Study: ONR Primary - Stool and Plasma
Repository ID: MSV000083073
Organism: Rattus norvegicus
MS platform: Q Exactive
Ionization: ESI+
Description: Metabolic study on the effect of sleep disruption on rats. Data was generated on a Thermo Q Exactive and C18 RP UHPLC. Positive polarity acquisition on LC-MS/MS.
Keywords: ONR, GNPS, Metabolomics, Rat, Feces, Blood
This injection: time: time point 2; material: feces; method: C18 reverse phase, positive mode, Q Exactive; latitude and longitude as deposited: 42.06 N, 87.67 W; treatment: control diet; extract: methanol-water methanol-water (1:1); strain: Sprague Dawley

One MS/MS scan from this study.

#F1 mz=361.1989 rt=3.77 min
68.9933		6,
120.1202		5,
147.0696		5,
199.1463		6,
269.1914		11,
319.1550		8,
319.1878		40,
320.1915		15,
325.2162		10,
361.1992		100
Tentative composition C19H30NaO5+. This scan alone may not settle the call. Confidence 0.80.
Annotated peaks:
  361.1992 = precursor
  319.1878 = C17H28NaO4+ (loss of C2H2O)
  269.1914 = C19H25O+ (loss of H5NaO4)
